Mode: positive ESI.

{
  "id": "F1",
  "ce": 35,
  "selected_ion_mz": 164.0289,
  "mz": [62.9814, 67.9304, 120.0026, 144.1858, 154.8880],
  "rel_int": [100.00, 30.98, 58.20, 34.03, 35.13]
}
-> Reads as inorganic or metal-containing ion. Retention time: 10.4 min.

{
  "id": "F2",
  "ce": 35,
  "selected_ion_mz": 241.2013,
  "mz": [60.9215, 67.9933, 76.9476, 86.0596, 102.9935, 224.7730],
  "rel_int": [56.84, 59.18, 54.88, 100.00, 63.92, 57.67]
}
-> Composition C12H25N4O+; not identified further. A better scan would help confirm this. Much of the strong signal is not assigned to this ion. Retention time: 10.4 min.

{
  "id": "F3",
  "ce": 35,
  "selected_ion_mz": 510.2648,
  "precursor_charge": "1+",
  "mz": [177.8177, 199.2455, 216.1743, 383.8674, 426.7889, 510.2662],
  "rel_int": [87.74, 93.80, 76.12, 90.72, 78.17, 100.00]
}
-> Tentative composition C22H36N7O7+. A better scan would help confirm this. Much of the strong signal is not assigned to this ion. Retention time: 10.4 min.

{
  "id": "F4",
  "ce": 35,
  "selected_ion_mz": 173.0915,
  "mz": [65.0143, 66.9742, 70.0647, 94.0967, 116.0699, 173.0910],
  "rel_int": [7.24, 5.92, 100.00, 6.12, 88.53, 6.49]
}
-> Likely Glycyl-L-proline, NCC(=O)N1CCCC1C(=O)O or a close isomer (C7H12N2O3, [M+H]+). Retention time: 10.2 min.
Possible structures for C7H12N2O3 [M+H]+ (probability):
Glycyl-L-proline, NCC(=O)N1CCCC1C(=O)O, p=0.72
something else, p=0.28
Assigned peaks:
173.0910 = C7H13N2O3+ (precursor)
116.0699 = C5H10NO2+ (C2H3NO lost)
70.0647 = C4H8N+

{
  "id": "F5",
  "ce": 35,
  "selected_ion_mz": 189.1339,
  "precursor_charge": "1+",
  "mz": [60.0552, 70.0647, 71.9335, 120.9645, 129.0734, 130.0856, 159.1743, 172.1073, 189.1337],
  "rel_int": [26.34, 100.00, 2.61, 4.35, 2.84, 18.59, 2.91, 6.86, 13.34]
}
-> Likely Arginine methyl ester, COC(=O)C(N)CCCN=C(N)N or a close isomer (C7H16N4O2, [M+H]+). Class: Carboxylic acids and derivatives. Retention time: 10.2 min.
Assigned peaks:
189.1337 = C7H17N4O2+ (precursor)
172.1073 = C7H14N3O2+ (NH3 lost)
130.0856 = C6H12NO2+ (CH5N3 lost)
70.0647 = C4H8N+

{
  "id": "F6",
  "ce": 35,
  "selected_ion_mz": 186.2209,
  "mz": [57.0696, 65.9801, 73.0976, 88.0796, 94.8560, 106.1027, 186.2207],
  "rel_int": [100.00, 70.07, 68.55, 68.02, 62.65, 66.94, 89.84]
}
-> Tentative composition C12H28N+. Much of the strong signal is not assigned to this ion. Retention time: 10.3 min.

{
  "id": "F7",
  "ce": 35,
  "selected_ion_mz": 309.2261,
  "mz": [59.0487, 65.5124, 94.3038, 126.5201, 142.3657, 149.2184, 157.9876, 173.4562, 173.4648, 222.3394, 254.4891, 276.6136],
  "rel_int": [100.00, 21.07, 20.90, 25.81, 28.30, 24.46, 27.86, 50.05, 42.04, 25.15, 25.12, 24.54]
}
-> Tentative composition C15H33O6+. A better scan would help confirm this. Much of the strong signal is not assigned to this ion. Retention time: 10.5 min.

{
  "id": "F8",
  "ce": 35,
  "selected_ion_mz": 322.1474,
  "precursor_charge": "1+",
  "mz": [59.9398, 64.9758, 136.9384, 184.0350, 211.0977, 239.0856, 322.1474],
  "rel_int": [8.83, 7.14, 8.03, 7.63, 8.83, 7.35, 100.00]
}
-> Tentative composition C12H21N5NaO4+. A better scan would help confirm this. Retention time: 10.3 min.

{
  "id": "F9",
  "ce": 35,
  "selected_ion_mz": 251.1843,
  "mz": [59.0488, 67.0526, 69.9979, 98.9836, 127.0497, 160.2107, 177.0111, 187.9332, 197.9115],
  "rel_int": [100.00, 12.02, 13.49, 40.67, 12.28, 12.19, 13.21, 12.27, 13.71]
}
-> Composition C12H27O5+; not identified further. A better scan would help confirm this. Much of the strong signal is not assigned to this ion. Retention time: 10.2 min.

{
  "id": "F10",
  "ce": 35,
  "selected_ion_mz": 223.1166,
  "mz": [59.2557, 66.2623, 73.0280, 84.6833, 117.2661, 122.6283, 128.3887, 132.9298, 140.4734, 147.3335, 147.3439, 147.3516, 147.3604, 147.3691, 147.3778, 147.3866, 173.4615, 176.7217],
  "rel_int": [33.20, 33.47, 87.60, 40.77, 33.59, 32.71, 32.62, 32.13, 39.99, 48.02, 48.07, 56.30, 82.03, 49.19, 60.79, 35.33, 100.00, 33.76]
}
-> Tentative composition C9H19O6+. A better scan would help confirm this. Much of the strong signal is not assigned to this ion. Retention time: 10.3 min.

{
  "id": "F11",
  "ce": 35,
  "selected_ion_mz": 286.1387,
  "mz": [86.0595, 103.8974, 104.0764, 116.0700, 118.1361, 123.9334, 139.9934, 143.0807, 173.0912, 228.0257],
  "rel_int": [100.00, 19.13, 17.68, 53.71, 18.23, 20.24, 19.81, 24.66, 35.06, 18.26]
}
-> Ion C12H20N3O5+, likely [M+H]+ of C12H19N3O5; structure open. Retention time: 10.3 min.
Possible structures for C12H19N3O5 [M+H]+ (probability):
NCC(=O)N1CC(O)CC1C(=O)N1CCCC1C(=O)O, p=0.30
O=C(NCC(=O)N1CCCC1C(=O)O)C1CC(O)CN1 (in silico), p=0.14
something else, p=0.56
Assigned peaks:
173.0912 = C7H13N2O3+
143.0807 = C6H11N2O2+
116.0700 = C5H10NO2+
86.0595 = C4H8NO+

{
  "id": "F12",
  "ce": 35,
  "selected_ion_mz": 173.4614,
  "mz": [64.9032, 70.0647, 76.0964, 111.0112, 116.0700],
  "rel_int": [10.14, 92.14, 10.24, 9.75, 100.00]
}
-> No formula scored well. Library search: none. The spectrum may be mixed. Retention time: 10.3 min.

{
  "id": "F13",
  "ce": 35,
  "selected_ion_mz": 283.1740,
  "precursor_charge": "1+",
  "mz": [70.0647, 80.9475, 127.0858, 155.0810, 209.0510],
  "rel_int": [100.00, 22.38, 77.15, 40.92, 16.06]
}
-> No formula scored well. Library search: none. Retention time: 10.4 min.

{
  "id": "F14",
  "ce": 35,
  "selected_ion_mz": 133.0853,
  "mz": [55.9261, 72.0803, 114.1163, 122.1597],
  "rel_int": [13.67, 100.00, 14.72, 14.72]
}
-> Composition C6H13O3+; not identified further. A better scan would help confirm this. Much of the strong signal is not assigned to this ion. Retention time: 10.4 min.

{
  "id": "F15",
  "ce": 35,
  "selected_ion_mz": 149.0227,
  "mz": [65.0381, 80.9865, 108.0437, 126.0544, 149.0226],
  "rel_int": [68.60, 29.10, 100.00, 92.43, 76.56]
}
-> Composition C8H5O3+; not identified further. A better scan would help confirm this. The spectrum may be mixed. Retention time: 10.2 min.

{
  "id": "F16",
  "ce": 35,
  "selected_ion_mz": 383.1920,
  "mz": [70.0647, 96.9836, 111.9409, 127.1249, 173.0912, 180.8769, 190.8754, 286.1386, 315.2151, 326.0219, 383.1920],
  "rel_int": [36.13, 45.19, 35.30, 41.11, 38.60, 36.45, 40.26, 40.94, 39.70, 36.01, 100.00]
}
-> Composition C17H27N4O6+; not identified further. A better scan would help confirm this. Much of the strong signal is not assigned to this ion. Retention time: 10.4 min.

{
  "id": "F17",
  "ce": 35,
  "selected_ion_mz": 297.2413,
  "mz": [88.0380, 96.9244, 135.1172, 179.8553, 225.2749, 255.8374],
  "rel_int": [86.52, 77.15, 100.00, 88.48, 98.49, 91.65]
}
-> Composition C18H33O3+; not identified further. A better scan would help confirm this. Much of the strong signal is not assigned to this ion. Retention time: 10.2 min.

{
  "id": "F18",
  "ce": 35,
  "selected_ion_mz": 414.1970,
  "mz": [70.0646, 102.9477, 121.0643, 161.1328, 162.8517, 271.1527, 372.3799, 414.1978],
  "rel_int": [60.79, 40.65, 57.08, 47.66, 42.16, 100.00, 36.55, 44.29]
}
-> Ion C17H28N5O7+, likely [M+H]+ of C17H27N5O7; structure open. A better scan would help confirm this. The spectrum may be mixed. Retention time: 10.2 min.
Possible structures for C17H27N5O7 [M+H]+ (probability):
CC(NC(=O)C1CCCN1C(=O)CNC(=O)C1CC(O)CN1)C(=O)NCC(=O)O (in silico), p=0.15
something else, p=0.85
Assigned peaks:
414.1978 = C17H28N5O7+ (precursor)
121.0643 = C8H9O+
70.0646 = C4H8N+

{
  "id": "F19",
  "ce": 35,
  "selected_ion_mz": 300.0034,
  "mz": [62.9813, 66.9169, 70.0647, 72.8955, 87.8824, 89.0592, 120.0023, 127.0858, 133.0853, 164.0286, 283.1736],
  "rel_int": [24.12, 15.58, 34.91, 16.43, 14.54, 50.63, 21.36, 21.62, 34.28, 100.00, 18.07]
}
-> No formula scored well. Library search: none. The spectrum may be mixed. Retention time: 10.3 min.

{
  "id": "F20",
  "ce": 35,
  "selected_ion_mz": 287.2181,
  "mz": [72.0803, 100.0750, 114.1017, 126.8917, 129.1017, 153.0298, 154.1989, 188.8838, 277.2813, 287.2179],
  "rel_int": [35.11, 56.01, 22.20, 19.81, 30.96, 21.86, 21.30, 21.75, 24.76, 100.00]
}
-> Ion C12H27N6O2+, likely [M+H]+ of C12H26N6O2; structure open. Class: Carboxylic acids and derivatives. A better scan would help confirm this. Retention time: 10.4 min.
Possible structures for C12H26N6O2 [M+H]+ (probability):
CC(C)C(NC(=O)CN)C(=O)NCCCCN=C(N)N (in silico), p=0.14
something else, p=0.86
Assigned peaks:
287.2179 = C12H27N6O2+ (precursor)
129.1017 = C6H13N2O+
114.1017 = C5H12N3+
100.0750 = C5H10NO+
72.0803 = C4H10N+

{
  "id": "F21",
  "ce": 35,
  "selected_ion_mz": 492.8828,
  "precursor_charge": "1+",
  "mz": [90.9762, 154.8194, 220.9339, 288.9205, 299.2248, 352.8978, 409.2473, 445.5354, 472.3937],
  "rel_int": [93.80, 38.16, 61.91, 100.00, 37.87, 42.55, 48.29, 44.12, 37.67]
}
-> Reads as inorganic or metal-containing ion. Retention time: 10.2 min.

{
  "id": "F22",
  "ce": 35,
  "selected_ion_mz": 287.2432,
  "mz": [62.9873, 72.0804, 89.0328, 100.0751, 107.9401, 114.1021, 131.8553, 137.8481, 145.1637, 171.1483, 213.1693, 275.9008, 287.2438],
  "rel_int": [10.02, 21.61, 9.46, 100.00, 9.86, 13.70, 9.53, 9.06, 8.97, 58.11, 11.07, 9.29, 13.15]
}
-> Tentatively N1,N12-Diacetylspermine, CC(=O)NCCCNCCCCNCCCNC(C)=O (C14H30N4O2, [M+H]+). Retention time: 10.4 min.
Possible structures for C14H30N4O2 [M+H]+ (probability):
N1,N12-Diacetylspermine, CC(=O)NCCCNCCCCNCCCNC(C)=O, p=0.68
something else, p=0.32
Assigned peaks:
287.2438 = C14H31N4O2+ (precursor)
213.1693 = C10H21N4O+ (C4H10O lost)
171.1483 = C9H19N2O+
114.1021 = C5H12N3+
100.0751 = C5H10NO+
72.0804 = C4H10N+

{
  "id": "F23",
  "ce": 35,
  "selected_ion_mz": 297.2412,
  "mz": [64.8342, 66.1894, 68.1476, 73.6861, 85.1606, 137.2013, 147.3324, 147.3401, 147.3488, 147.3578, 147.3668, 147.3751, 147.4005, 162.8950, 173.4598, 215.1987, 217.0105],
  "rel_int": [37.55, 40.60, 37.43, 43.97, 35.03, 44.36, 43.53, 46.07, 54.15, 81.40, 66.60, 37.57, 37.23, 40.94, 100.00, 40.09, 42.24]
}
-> Tentative composition C18H33O3+. Much of the strong signal is not assigned to this ion. Retention time: 10.5 min.

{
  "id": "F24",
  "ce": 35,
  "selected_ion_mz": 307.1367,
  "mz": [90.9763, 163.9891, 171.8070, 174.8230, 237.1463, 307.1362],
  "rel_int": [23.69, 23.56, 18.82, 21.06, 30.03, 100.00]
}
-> Composition C12H20N4NaO4+; not identified further. Another ion of the same compound would help confirm this. Retention time: 10.4 min.

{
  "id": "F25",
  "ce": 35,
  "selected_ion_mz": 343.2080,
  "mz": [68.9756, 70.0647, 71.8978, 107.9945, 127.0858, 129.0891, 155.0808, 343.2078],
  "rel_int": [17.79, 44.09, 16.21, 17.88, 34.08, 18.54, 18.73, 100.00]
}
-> Ion C14H27N6O4+, likely [M+H]+ of C14H26N6O4; structure open. A better scan would help confirm this. Retention time: 10.3 min.
Assigned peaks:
343.2078 = C14H27N6O4+ (precursor)
155.0808 = C7H11N2O2+
127.0858 = C6H11N2O+
107.9945 = C4N2O2+•
70.0647 = C4H8N+

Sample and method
Organism: Homo sapiens
Mass spectrometer: Obitrap ID-X Tribrid
Material: tibial bone
Decomposition stage: Fresh
Method: HILIC, positive ESI, metabolomics
Clinical group: deceased body donor
Time: 2-10 days (fresh, pre-placement)
Data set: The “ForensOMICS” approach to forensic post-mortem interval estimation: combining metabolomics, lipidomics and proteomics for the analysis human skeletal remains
